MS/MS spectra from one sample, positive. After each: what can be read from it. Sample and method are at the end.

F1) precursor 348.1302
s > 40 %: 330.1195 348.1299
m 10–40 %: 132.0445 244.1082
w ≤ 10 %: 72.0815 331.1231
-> Neutral losses: H2O to 330.1195. Elutes at 9.5 min.

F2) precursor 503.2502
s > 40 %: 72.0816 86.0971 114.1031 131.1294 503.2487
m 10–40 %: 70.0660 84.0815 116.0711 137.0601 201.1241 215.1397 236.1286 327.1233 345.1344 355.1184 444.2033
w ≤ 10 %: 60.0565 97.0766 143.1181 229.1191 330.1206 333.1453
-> Fragments with one fitting formula: 131.1294 C5H15N4+, 114.1031 C5H12N3+, 86.0971 C5H12N+, 72.0816 C4H10N+, 70.0660 C4H8N+. Often a marker: 86.0971 (leucine or isoleucine immonium), 70.0660 (proline immonium); isomers are possible. Candidate ion formulas, none certain: C25H35N4O7+ (score 0.51, explains 97%). The first would be C25H34N4O7 as [M+H]+. Elutes at 9.5 min.

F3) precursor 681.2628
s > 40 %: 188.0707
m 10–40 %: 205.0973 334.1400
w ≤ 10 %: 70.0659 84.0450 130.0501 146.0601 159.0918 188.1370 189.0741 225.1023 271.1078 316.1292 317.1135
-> Fragments with one fitting formula: 159.0918 C10H11N2+. Candidate ion formulas, none certain: C39H41N2O7S+ (score 0.16, explains 97%). Elutes at 9.5 min.

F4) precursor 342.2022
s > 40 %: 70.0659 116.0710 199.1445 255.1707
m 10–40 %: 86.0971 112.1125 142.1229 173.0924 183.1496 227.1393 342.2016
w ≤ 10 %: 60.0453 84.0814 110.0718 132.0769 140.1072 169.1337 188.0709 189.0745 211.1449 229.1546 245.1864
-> C16H28N3O5+; most likely C16H27N3O5 as [M+H]+. No structure assigned. A better scan would help confirm this. Elutes at 9.5 min.

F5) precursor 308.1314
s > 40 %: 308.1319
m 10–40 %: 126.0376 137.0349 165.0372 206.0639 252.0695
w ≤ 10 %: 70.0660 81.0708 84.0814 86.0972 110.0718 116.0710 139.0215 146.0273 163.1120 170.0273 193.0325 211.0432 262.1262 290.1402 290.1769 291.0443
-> Neutral losses: CH2O2 to 262.1262, C4H8 to 252.0695. Fragments with one fitting formula: 116.0710 C5H10NO2+, 86.0972 C5H12N+, 84.0814 C5H10N+, 81.0708 C6H9+, 70.0660 C4H8N+. Often a marker: 84.0814 (lysine or pipecolate immonium), 70.0660 (proline immonium); isomers are possible. Elutes at 9.5 min.

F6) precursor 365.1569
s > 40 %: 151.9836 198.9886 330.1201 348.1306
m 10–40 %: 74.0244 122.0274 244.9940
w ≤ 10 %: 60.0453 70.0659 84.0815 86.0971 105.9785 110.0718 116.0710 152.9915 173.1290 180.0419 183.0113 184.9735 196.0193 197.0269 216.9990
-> Neutral losses: NH3 to 348.1306, H2O + NH3 to 330.1201. Tentative composition C15H21N6O5+. This spectrum alone may not be enough to confirm it. Elutes at 9.5 min.

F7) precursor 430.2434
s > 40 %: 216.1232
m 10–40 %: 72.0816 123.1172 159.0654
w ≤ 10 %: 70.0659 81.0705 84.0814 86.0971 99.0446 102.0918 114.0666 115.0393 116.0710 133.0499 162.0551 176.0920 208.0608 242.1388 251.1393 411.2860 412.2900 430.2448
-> Likely COC(=O)CCC(=O)OCCN1C(C)(C)CC(OC(=O)CCC(=O)OC)CC1(C)C (C21H35NO8, [M+H]+). Elutes at 9.5 min.
Chance of each structure for C21H35NO8 [M+H]+: 75% COC(=O)CCC(=O)OCCN1C(C)(C)CC(OC(=O)CCC(=O)OC)CC1(C)C; 25% something else

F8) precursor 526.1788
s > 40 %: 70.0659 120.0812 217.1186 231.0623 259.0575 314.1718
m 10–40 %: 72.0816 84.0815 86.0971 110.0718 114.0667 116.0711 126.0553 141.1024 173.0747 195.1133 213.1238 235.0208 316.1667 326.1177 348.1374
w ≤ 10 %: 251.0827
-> Fragments with one fitting formula: 120.0812 C8H10N+, 116.0711 C5H10NO2+, 86.0971 C5H12N+, 72.0816 C4H10N+, 70.0659 C4H8N+. Often a marker: 120.0812 (phenylalanine immonium), 86.0971 (leucine or isoleucine immonium), 70.0659 (proline immonium); isomers are possible. Candidate ion formulas, none certain: C21H28N5O11+ (score 0.18, explains 97%). Elutes at 9.5 min.

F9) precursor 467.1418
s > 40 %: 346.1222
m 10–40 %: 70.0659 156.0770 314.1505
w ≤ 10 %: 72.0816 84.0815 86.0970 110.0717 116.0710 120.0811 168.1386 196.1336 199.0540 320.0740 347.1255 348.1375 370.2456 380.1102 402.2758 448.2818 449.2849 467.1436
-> Peaks explained: 346.1222 C17H20N3O3S+, 156.0770 C6H10N3O2+. Tentative composition C20H27N4O5S2+. Elutes at 9.5 min.

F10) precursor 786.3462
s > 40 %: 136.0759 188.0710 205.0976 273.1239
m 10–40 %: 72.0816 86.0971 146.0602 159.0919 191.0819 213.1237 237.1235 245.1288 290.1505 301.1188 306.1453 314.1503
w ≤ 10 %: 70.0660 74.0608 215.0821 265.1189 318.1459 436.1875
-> Fragments with one fitting formula: 159.0919 C10H11N2+, 86.0971 C5H12N+, 74.0608 C3H8NO+, 72.0816 C4H10N+, 70.0660 C4H8N+. Often a marker: 159.0919 (tryptophan immonium); isomers are possible. Elutes at 9.5 min.

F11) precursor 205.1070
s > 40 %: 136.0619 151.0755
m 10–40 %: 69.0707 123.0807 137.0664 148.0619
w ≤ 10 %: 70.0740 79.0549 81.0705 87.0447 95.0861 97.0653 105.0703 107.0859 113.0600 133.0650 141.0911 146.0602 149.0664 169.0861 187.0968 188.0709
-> Neutral losses: 3 H2O to 151.0755. Main product ions: 151.0755 C9H11O2+, 123.0807 C8H11O+, 69.0707 C5H9+. C9H17O5+; most likely C9H16O5 as [M+H]+. No structure assigned. Elutes at 9.5 min.

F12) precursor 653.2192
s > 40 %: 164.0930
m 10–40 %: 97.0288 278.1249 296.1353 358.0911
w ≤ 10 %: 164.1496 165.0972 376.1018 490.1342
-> Tentatively CN(C)c1ncnc2c1ncn2C1OC(COP(=O)(O)OCC2OC(n3cnc4c(N(C)C)ncnc43)C(O)C2O)C(O)C1O or a related isomer (C24H33N10O10P, [M+H]+). Elutes at 9.5 min.
Chance of each structure for C24H33N10O10P [M+H]+: 35% CN(C)c1ncnc2c1ncn2C1OC(COP(=O)(O)OCC2OC(n3cnc4c(N(C)C)ncnc43)C(O)C2O)C(O)C1O; 5% CN(C)c1ncnc2c1ncn2C1OC(COP(=O)(O)OC2C(CO)OC(n3cnc4c(N(C)C)ncnc43)C2O)C(O)C1O (in silico); 5% CN(C)c1ncnc2c1ncn2C1OC(COP(=O)(O)OC2C(O)C(CO)OC2n2cnc3c(N(C)C)ncnc32)C(O)C1O (in silico); 55% something else

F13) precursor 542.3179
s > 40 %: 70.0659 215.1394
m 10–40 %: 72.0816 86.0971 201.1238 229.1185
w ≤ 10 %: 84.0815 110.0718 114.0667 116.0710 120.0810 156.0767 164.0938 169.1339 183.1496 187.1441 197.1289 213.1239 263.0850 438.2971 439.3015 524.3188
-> Assigned ions: 215.1394 C10H19N2O3+, 201.1238 C9H17N2O3+, 70.0659 C4H8N+. Tentatively CC(C)CC(N)C(=O)NC(CC(=O)O)C(=O)NC(C(=O)N1CCCC1C(=O)NC(C(=O)O)C(C)C)C(C)C or a related isomer (C25H43N5O8, [M+H]+). Elutes at 9.6 min.
Chance of each structure for C25H43N5O8 [M+H]+: 11% CC(C)CC(N)C(=O)NC(CC(=O)O)C(=O)NC(C(=O)N1CCCC1C(=O)NC(C(=O)O)C(C)C)C(C)C; 5% CC(C)CC(NC(=O)C(N)CC(=O)O)C(=O)NC(C(=O)N1CCCC1C(=O)NC(C(=O)O)C(C)C)C(C)C (in silico); 3% CCC(C)C(NC(=O)C(N)CC(=O)O)C(=O)NC(C(=O)N1CCCC1C(=O)NC(C(=O)O)C(C)C)C(C)C (in silico); 81% something else

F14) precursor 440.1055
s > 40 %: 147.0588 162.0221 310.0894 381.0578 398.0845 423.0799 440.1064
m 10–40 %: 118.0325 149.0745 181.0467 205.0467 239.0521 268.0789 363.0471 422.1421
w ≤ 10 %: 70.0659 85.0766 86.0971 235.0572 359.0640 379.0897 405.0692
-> Neutral losses: NH3 to 423.0799. Fragments with one fitting formula: 86.0971 C5H12N+, 85.0766 C4H9N2+, 70.0659 C4H8N+. Candidate ion formulas, none certain: C17H22N5O5S2+ (score 0.24, explains 95%). Elutes at 9.6 min.

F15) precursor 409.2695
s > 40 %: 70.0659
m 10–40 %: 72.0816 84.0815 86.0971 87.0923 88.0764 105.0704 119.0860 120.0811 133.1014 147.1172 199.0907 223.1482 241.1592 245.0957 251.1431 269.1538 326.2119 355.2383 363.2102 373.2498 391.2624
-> Neutral losses: 2 H2O to 373.2498, 3 H2O to 355.2383. C22H37N2O5+; most likely C22H36N2O5 as [M+H]+. No structure assigned. A better scan would help confirm this. Elutes at 9.6 min.

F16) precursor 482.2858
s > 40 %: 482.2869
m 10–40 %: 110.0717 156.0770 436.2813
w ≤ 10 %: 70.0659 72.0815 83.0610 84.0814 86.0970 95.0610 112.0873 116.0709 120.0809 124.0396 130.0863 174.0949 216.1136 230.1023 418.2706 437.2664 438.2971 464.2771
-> Neutral losses: H2O to 464.2771, CO2 to 438.2971, CH2O2 to 436.2813, CH2O2 + H2O to 418.2706. Fragments: 464.2771 C24H38N3O6+, 436.2813 C23H38N3O5+, 156.0770 C6H10N3O2+, 110.0717 C5H8N3+. C24H40N3O7+; most likely C24H39N3O7 as [M+H]+. No structure assigned. Elutes at 9.6 min.

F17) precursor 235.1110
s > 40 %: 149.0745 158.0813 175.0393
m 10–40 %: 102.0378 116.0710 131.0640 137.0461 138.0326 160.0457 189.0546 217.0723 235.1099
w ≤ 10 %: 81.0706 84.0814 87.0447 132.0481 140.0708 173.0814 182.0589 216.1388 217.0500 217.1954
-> Ion formula C9H19N2O3S+; adduct and structure open. A better scan would help confirm this. Elutes at 9.6 min.

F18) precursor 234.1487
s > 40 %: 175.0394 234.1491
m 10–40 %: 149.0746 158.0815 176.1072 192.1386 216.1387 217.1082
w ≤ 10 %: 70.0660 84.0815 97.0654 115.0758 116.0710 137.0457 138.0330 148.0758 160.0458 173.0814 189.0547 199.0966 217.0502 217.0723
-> Neutral losses: H2O to 216.1387, C2H2O to 192.1386. Main product ions: 216.1387 C14H18NO+, 176.1072 C11H14NO+. Tentative composition C14H20NO2+. Elutes at 9.6 min.

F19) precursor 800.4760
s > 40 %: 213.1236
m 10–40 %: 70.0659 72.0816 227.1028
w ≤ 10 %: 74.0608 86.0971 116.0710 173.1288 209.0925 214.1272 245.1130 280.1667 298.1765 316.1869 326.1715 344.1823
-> Fragments with one fitting formula: 116.0710 C5H10NO2+, 72.0816 C4H10N+, 70.0659 C4H8N+. Often a marker: 70.0659 (proline immonium); isomers are possible. Elutes at 9.6 min.

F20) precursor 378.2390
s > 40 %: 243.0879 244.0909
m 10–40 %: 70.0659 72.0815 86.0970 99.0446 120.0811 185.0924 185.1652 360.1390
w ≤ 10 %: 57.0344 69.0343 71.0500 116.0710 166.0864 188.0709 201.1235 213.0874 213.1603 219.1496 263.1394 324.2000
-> Ion formula C20H32N3O4+; adduct and structure open. Elutes at 9.6 min.

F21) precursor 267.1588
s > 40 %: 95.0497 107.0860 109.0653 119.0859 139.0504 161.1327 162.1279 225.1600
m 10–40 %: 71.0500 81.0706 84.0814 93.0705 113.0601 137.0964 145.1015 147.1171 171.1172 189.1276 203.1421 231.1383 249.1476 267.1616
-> Neutral losses: 2 H2O to 231.1383. Fragments with one fitting formula: 162.1279 C11H16N+, 119.0859 C9H11+, 109.0653 C7H9O+, 107.0860 C8H11+, 95.0497 C6H7O+. Elutes at 9.6 min.

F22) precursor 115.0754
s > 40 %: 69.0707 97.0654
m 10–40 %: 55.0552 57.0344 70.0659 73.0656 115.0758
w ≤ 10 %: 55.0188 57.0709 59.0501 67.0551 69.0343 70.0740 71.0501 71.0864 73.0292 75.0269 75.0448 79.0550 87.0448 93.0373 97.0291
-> Neutral losses: H2O to 97.0654, C2H2O to 73.0656, CH2O2 to 69.0707, C2H4O2 to 55.0552. Fragments with one fitting formula: 97.0654 C6H9O+, 73.0656 C4H9O+, 69.0707 C5H9+, 57.0344 C3H5O+, 55.0552 C4H7+. Elutes at 9.6 min.

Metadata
Sample origin: Mus musculus
Instrument: Q-Exactive
Study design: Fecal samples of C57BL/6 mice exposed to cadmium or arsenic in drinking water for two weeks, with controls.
This injection: time: 2 weeks exposure; medium: drinking water; method: nanoLC Q-Exactive positive DDA; material: feces; strain: C57BL/6
Dataset: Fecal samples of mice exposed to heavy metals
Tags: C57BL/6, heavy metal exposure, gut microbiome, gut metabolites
